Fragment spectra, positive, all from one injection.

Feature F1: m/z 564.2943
strong (>30%): 184.0738 [C5H15NO4P+]
medium (5-30%): 86.0965 [C5H12N+] 104.1074 [C5H14NO+] 124.9996 [C2H6O4P+]
weak (<5%): 185.0766
Interpretation: Best ion formula, uncertain: C26H47NO10P+. (p = 0.63). RT = 687 s

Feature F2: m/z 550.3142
strong (>30%): 184.0735 [C5H15NO4P+]
medium (5-30%): 86.0963 [C5H12N+] 125.0000 [C2H6O4P+] 185.0767 215.1797 [C16H23+] 233.1901 [C16H25O+]
weak (<5%): 135.1171 307.2271 325.2382 504.2728
Interpretation: Tentatively the lipid LPC 18:3;O2 (C26H48NO9P, [M+H]+). (p = 0.81). RT = 799 s

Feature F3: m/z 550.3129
strong (>30%): 184.0734 [C5H15NO4P+]
medium (5-30%): 86.0965 [C5H12N+] 104.1074 [C5H14NO+] 124.9999 [C2H6O4P+] 185.0763 514.2956
weak (<5%): 532.3031 [C26H47NO8P+ (loss of H2O)]
Interpretation: C26H49NO9P+; most likely C26H48NO9P as [M+H]+. No structure assigned. (p = 0.88). RT = 653 s

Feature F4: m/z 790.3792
strong (>30%): 105.0699 [C8H9+] 121.0649 [C8H9O+] 387.1806 [C22H27O6+]
medium (5-30%): 69.0333 [C4H5O+] 93.0699 [C7H9+] 106.0732 147.0650 [C6H11O4+] 267.1230 [C14H19O5+] 388.1842 409.1618
weak (<5%): 83.0489 85.0283 111.0441 119.0494 122.0680 129.0547 268.1258 281.1024 286.0956 346.1252
Interpretation: C44H56NO12+; most likely C22H26O6 as [2M+NH4]+. No structure assigned. This ion alone may not settle the call. (p = 0.74). RT = 775 s

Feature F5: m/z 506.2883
strong (>30%): 184.0735 [C5H15NO4P+]
medium (5-30%): 86.0965 [C5H12N+] 104.1072 [C5H14NO+] 125.0000 [C2H6O4P+] 185.0764
weak (<5%): 98.9845 [H4O4P+] 333.2420 490.2914
Interpretation: Tentatively the lipid PC 16:1;O (C24H46NO9P, [M+H-H2O]+). (p = 0.78). RT = 747 s

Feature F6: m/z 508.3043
strong (>30%): 184.0736 [C5H15NO4P+]
medium (5-30%): 86.0963 [C5H12N+] 125.0000 [C2H6O4P+]
weak (<5%): 185.0766 490.2920
Interpretation: Tentatively the lipid PC 16:1 (C24H46NO8P, [M+H]+). (p = 0.83). RT = 737 s

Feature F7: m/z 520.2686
strong (>30%): 184.0735 [C5H15NO4P+]
medium (5-30%): 86.0965 [C5H12N+] 104.1074 [C5H14NO+] 124.9999 [C2H6O4P+]
weak (<5%): 185.0762
Interpretation: Tentatively the lipid PC 16:3;O (C24H42NO9P, [M+H]+). (p = 0.60). RT = 714 s

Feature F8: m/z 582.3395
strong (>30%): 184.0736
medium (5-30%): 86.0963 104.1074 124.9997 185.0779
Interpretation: Fragments with one fitting formula: 104.1074 C5H14NO+, 86.0963 C5H12N+. Formula: undetermined. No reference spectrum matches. RT = 651 s

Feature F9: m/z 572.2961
strong (>30%): 184.0735 347.2195 [C19H32NaO4+] 467.1793 526.2534 [C24H42NNaO8P+ (loss of C2H6O)]
medium (5-30%): 86.0965 [C5H12N+] 91.0545 [C7H7+] 104.1069 [C5H14NO+] 125.0000 146.9821 [C2H5NaO4P+] 230.9923 249.0047 341.0512 343.1883 348.2220 371.2185 389.2292 390.2327 468.1837 513.2241 [C23H39NaO9P+ (loss of C3H9N)] 527.2583
Interpretation: C26H48NNaO9P+; most likely C26H48NO9P as [M+Na]+. No structure assigned. This ion alone may not settle the call. (p = 0.82). RT = 800 s

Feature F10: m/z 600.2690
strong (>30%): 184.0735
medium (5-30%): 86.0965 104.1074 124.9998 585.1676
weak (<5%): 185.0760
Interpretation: Fragments with one fitting formula: 104.1074 C5H14NO+, 86.0965 C5H12N+. Formula: undetermined. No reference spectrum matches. RT = 644 s

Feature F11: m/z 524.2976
strong (>30%): 184.0734 [C5H15NO4P+]
medium (5-30%): 86.0964 [C5H12N+] 125.0001 [C2H6O4P+] 185.0763
weak (<5%): 98.9844 104.1071 166.0629 239.0916
Interpretation: Tentatively the lipid PC 16:1;O (C24H46NO9P, [M+H]+). (p = 0.68). RT = 763 s

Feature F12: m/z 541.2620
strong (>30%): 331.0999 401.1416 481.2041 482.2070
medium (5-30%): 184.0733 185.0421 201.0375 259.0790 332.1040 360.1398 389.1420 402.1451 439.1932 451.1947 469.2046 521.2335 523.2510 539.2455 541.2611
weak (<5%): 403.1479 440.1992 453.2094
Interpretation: Precursor loses H2O to 523.2510. Formula: undetermined. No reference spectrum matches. RT = 717 s

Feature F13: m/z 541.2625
strong (>30%): 401.1425 [C16H26NaO10+] 541.2614 [C25H42NaO11+ precursor]
medium (5-30%): 156.0396 184.0346 185.0424 [C6H10NaO5+] 201.0370 [C6H10NaO6+] 227.0890 [C9H16NaO5+] 259.0792 [C9H16NaO7+] 331.1005 [C12H20NaO9+] 389.1414 [C15H26NaO10+] 402.1456 441.1730 [C19H30NaO10+] 523.2513 [C25H40NaO10+ (loss of H2O)] 524.2548
weak (<5%): 84.0188 95.0103 157.0466 181.0831 [C8H14NaO3+] 184.0733 202.0422 203.0521 258.0715 332.1045 345.1162 359.1312 360.1386 403.1481 442.1760
Interpretation: C25H42NaO11+; most likely C25H42O11 as [M+Na]+. No structure assigned. (p = 0.83). RT = 741 s

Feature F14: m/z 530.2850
strong (>30%): 184.0734 347.2187 [C19H32NaO4+]
medium (5-30%): 86.0965 [C5H12N+] 104.1072 [C5H14NO+] 125.0001 471.2121 [C21H37NaO8P+ (loss of C3H9N)] 473.2267 [C21H39NaO8P+ (loss of C3H7N)]
weak (<5%): 71.0732 98.9846 146.9813 185.0766 348.2230 472.2170
Interpretation: Best ion formula, uncertain: C24H46NNaO8P+. This ion alone may not settle the call. (p = 0.89). RT = 794 s

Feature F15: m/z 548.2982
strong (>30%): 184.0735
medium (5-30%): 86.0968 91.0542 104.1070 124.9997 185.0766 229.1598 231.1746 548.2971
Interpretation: Fragments with one fitting formula: 104.1070 C5H14NO+, 91.0542 C7H7+, 86.0968 C5H12N+. Formula: undetermined. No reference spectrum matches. RT = 665 s

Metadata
Sample origin: Pseudo-nitzschia multistriata
MS platform: Bruker Daltonics maXis series
Study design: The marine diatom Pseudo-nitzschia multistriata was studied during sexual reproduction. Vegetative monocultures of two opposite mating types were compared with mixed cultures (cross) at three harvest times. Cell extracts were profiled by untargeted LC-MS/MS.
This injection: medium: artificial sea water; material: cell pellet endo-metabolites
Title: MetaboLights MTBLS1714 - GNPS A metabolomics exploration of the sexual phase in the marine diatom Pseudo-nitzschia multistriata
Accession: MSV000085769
